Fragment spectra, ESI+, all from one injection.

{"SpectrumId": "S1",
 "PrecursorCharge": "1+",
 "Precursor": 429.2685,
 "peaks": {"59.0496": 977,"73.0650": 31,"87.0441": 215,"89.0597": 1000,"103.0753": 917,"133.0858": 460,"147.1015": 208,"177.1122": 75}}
[M+H]+ of C19H40O10; best candidate, uncertain: nonaethylene glycol monomethyl ether, COCCOCCOCCOCCOCCOCCOCCOCCOCCO. Eluted at 175 s.
Structure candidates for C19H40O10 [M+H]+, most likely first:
nonaethylene glycol monomethyl ether, COCCOCCOCCOCCOCCOCCOCCOCCOCCO (52%)
not listed (48%)
Fragment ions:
177.1122 = C8H17O4+
147.1015 = C7H15O3+
103.0753 = C5H11O2+
89.0597 = C4H9O2+
87.0441 = C4H7O2+
59.0496 = C3H7O+

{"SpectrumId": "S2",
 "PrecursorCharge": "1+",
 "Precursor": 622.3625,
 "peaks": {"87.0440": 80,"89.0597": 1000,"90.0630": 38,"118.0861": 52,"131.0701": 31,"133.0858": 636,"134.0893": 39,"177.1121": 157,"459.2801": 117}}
C26H56NO15+; most likely C26H52O15 as [M+NH4]+. No structure assigned. Eluted at 169 s.
Structure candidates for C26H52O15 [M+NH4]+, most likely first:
CC1OC(OCCOCCOCCOCCOCCOCCOCCOCCOCCOCCO)C(O)C(O)C1O (in silico) (10%)
OCCOCCOCCOCCOCCOCCOCCOCCOCCOCCOC1CC(O)C(O)C(CO)O1 (in silico) (3%)
not listed (87%)
Fragment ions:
459.2801 = C20H43O11+
177.1121 = C8H17O4+
89.0597 = C4H9O2+
87.0440 = C4H7O2+

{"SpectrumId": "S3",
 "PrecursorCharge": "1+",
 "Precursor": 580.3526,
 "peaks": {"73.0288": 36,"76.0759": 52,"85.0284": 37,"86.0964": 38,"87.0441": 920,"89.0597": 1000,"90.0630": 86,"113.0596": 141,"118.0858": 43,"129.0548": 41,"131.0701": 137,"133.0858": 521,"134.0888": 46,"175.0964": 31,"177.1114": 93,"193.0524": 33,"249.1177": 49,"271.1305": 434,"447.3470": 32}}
C24H54NO14+; most likely C24H50O14 as [M+NH4]+. No structure assigned. Eluted at 170 s.
Structure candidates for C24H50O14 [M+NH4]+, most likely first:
OCCOCCOCCOCCOCCOCCOOCCOCCOCCOCCOCCOCCO (19%)
OCCOCCOCCOCCOCCOCCOCCOCCOCCOCCOCCOCCOO (5%)
not listed (76%)
Fragment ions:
177.1114 = C8H17O4+
131.0701 = C6H11O3+
129.0548 = C6H9O3+
113.0596 = C6H9O2+
89.0597 = C4H9O2+
87.0441 = C4H7O2+

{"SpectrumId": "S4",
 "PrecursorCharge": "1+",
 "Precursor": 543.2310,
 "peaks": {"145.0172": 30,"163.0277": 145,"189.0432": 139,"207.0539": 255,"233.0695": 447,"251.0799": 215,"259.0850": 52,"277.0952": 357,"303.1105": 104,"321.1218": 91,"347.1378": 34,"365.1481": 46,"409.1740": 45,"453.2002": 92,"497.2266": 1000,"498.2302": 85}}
Best ion formula, uncertain: C26H36N2NaO9+. This ion alone may not settle the call. Eluted at 163 s.
Fragment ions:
497.2266 = C25H34N2NaO7+ (loss of CH2O2)
365.1481 = C19H22N2NaO4+
321.1218 = C17H18N2NaO3+
303.1105 = C17H16N2NaO2+
277.0952 = C15H14N2NaO2+
259.0850 = C15H12N2NaO+
251.0799 = C13H12N2NaO2+
233.0695 = C13H10N2NaO+
189.0432 = C11H6N2Na+

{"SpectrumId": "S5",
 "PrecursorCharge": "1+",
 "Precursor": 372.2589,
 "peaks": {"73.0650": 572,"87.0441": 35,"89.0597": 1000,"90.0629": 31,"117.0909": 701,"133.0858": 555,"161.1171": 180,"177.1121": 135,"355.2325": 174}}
[M+NH4]+ of C16H34O8, probably CCOCCOCCOCCOCCOCCOCCOCCO. Likely class: Organooxygen compounds. Eluted at 174 s.
Structure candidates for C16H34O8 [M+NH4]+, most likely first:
CCOCCOCCOCCOCCOCCOCCOCCO (73%)
not listed (27%)
Fragment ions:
355.2325 = C16H35O8+ (loss of NH3)
177.1121 = C8H17O4+
161.1171 = C8H17O3+ (*CCOCCOCCOCC)
117.0909 = C6H13O2+ (*CCOCCOCC)
89.0597 = C4H9O2+
73.0650 = C4H9O+ (*CCOCC)

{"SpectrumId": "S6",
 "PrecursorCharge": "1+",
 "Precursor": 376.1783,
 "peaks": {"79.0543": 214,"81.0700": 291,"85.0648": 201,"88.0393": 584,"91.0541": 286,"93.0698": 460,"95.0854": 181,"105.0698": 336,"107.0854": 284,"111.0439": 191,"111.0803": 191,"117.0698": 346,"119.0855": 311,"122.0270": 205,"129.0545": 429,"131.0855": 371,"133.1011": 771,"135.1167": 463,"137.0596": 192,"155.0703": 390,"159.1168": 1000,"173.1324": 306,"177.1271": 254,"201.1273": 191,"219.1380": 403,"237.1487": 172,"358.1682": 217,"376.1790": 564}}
Best ion formula, uncertain: C17H30NO6S+. Eluted at 172 s.
Fragment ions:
376.1790 = precursor
358.1682 = C17H28NO5S+ (loss of H2O)
237.1487 = C14H21O3+
219.1380 = C14H19O2+
201.1273 = C14H17O+
177.1271 = C12H17O+
173.1324 = C13H17+
159.1168 = C12H15+
155.0703 = C8H11O3+
137.0596 = C8H9O2+
135.1167 = C10H15+
131.0855 = C10H11+
129.0545 = C6H9O3+
122.0270 = C3H8NO2S+
119.0855 = C9H11+
117.0698 = C9H9+
111.0803 = C7H11O+
111.0439 = C6H7O2+
107.0854 = C8H11+
105.0698 = C8H9+
95.0854 = C7H11+
93.0698 = C7H9+
91.0541 = C7H7+
88.0393 = C3H6NO2+
85.0648 = C5H9O+
81.0700 = C6H9+
79.0543 = C6H7+

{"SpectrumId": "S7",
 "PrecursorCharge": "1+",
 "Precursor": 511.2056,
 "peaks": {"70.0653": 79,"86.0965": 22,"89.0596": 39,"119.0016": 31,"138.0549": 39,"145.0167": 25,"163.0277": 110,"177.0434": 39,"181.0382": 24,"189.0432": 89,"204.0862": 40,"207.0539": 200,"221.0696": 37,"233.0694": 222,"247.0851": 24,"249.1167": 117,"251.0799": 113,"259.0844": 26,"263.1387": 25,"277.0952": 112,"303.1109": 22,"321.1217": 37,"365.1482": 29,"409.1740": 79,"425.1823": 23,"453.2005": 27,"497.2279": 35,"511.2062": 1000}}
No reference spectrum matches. Formula: undetermined. Mass differences fit C6H10O4 to 365.1482. By mass alone: 138.0549 C7H8NO2+, 89.0596 C4H9O2+, 86.0965 C5H12N+, 70.0653 C4H8N+. Possible markers: 89.0596 (polyethylene glycol unit), 70.0653 (proline immonium). Eluted at 164 s.

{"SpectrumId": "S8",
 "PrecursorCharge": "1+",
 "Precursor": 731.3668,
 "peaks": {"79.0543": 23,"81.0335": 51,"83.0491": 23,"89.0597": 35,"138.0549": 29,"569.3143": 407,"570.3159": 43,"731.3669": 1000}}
C30H60NaO18+; most likely C30H60O18 as [M+Na]+. No structure assigned. A better scan would help confirm this. Eluted at 167 s.
Structure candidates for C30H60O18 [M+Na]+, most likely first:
OCCOCCOCCOCCOCCOCCOCCOCCOCCOCCOCCOCCOC1OC(CO)C(O)C(O)C1O (in silico) (10%)
not listed (90%)
Fragment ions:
731.3669 = precursor
569.3143 = C24H50NaO13+
89.0597 = C4H9O2+
83.0491 = C5H7O+
81.0335 = C5H5O+
79.0543 = C6H7+

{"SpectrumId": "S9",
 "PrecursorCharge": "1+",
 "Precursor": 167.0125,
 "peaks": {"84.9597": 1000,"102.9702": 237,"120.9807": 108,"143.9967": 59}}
Reads as inorganic or metal-containing ion. Eluted at 168 s.

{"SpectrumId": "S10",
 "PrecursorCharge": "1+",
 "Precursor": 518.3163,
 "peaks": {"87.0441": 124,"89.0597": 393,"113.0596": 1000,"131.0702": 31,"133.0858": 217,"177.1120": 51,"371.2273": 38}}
C22H48NO12+; most likely C22H44O12 as [M+NH4]+. No structure assigned. Eluted at 168 s.
Fragment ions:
177.1120 = C8H17O4+
113.0596 = C6H9O2+
89.0597 = C4H9O2+
87.0441 = C4H7O2+

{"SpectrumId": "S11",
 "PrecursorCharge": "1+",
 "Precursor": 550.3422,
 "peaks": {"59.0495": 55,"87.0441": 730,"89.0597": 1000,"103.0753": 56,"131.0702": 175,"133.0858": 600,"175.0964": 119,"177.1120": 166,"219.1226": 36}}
C23H52NO13+; most likely C23H48O13 as [M+NH4]+. No structure assigned. Eluted at 173 s.
Fragment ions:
177.1120 = C8H17O4+
175.0964 = C8H15O4+
131.0702 = C6H11O3+
103.0753 = C5H11O2+
89.0597 = C4H9O2+
87.0441 = C4H7O2+
59.0495 = C3H7O+

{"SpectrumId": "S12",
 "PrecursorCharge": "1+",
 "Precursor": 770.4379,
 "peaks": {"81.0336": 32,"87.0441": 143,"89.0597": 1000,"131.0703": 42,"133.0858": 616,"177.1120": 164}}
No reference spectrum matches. Formula: undetermined. By mass alone: 89.0597 C4H9O2+, 87.0441 C4H7O2+. Possible markers: 89.0597 (polyethylene glycol unit). Eluted at 173 s.

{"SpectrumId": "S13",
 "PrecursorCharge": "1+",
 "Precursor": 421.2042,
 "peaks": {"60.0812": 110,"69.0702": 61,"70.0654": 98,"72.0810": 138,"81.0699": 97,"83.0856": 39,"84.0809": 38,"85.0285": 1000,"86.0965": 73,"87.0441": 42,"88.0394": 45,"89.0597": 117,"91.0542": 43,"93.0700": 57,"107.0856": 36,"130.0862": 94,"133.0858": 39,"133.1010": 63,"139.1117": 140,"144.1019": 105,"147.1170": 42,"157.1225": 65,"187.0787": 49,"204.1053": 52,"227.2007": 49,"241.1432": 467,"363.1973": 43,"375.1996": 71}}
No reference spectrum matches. Formula: undetermined. By mass alone: 157.1225 C9H17O2+, 144.1019 C7H14NO2+, 139.1117 C9H15O+, 130.0862 C6H12NO2+, 93.0700 C7H9+, 89.0597 C4H9O2+, 86.0965 C5H12N+, 85.0285 C4H5O2+, 81.0699 C6H9+, 72.0810 C4H10N+, 70.0654 C4H8N+, 69.0702 C5H9+, 60.0812 C3H10N+. Possible markers: 85.0285 (the acylcarnitine marker). Eluted at 167 s.

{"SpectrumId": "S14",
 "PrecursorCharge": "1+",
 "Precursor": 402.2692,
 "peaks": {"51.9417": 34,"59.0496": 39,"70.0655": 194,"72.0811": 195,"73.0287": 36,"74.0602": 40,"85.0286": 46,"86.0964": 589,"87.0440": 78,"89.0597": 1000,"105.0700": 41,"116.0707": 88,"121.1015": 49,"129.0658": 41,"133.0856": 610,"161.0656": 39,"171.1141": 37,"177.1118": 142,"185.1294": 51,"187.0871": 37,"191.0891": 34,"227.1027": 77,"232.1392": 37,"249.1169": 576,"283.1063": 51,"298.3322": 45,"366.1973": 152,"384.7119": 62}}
Composition C17H40NO9+; not identified further. A better scan would help confirm this. Eluted at 162 s.
Fragment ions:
177.1118 = C8H17O4+
121.1015 = C9H13+
105.0700 = C8H9+
89.0597 = C4H9O2+
87.0440 = C4H7O2+
85.0286 = C4H5O2+

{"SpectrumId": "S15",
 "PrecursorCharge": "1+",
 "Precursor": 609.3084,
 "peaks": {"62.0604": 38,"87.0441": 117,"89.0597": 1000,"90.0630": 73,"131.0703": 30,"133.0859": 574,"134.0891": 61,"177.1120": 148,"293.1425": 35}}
C26H50NaO14+; most likely C26H50O14 as [M+Na]+. No structure assigned. This ion alone may not settle the call. Eluted at 175 s.
Fragment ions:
177.1120 = C8H17O4+
89.0597 = C4H9O2+
87.0441 = C4H7O2+

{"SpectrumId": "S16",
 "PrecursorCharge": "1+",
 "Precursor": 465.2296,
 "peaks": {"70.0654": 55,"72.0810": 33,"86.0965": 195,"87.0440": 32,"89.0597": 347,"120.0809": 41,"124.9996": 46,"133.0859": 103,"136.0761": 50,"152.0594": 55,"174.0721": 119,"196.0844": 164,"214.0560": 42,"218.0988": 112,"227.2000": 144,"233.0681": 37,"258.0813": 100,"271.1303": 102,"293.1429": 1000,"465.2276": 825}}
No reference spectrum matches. Formula: undetermined. By mass alone: 136.0761 C8H10NO+, 89.0597 C4H9O2+, 86.0965 C5H12N+, 70.0654 C4H8N+. Possible markers: 89.0597 (polyethylene glycol unit), 86.0965 (leucine or isoleucine immonium). Eluted at 176 s.

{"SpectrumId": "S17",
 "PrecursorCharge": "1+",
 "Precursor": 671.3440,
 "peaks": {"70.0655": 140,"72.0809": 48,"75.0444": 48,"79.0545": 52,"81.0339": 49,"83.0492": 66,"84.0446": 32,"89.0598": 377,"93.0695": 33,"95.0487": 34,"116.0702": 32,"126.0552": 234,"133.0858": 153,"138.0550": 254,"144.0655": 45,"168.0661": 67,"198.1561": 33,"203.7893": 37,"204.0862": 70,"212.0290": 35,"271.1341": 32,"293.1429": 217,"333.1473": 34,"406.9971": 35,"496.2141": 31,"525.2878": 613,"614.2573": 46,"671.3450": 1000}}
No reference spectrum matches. Formula: undetermined. Mass differences fit C6H10O4 to 525.2878. By mass alone: 168.0661 C8H10NO3+, 144.0655 C6H10NO3+, 138.0550 C7H8NO2+, 126.0552 C6H8NO2+, 116.0702 C5H10NO2+, 93.0695 C7H9+, 89.0598 C4H9O2+, 84.0446 C4H6NO+, 83.0492 C5H7O+, 81.0339 C5H5O+, 79.0545 C6H7+, 75.0444 C3H7O2+, 72.0809 C4H10N+, 70.0655 C4H8N+. Possible markers: 89.0598 (polyethylene glycol unit), 70.0655 (proline immonium). Eluted at 175 s.

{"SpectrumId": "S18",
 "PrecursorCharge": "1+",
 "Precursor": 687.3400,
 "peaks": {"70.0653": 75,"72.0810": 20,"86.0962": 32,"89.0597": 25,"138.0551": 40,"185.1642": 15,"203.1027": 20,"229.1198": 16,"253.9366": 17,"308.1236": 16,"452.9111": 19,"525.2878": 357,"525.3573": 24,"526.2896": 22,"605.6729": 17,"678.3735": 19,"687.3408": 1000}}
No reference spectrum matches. Formula: undetermined. Mass differences fit C6H10O5 to 525.2878. By mass alone: 138.0551 C7H8NO2+, 89.0597 C4H9O2+, 86.0962 C5H12N+, 72.0810 C4H10N+, 70.0653 C4H8N+. Possible markers: 70.0653 (proline immonium). Eluted at 161 s.

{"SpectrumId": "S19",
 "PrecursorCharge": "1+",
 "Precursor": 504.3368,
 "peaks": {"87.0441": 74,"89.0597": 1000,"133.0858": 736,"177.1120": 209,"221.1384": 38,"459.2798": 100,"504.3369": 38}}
[M+NH4]+ of C22H46O11; best candidate, uncertain: CCOCCOCCOCCOCCOCCOCCOCCOCCOCCOCCO. Eluted at 163 s.
Structure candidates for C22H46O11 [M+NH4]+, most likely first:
CCOCCOCCOCCOCCOCCOCCOCCOCCOCCOCCO (64%)
OCCOCCOCCOCCOCCCCOCCOCCOCCOCCOCCO (3%)
not listed (33%)
Fragment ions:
504.3369 = precursor
459.2798 = C20H43O11+ (loss of C2H7N)
177.1120 = C8H17O4+
89.0597 = C4H9O2+
87.0441 = C4H7O2+

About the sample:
Source: Homo sapiens
Mass spectrometer: Q Exactive
Study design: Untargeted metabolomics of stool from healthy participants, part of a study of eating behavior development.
Method: C18 RP-UHPLC, Q Exactive, positive mode
Material: stool
Extract: ethanol-water (9:1)
Clinical group: healthy
Title: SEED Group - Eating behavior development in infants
Keywords: Metabolomics
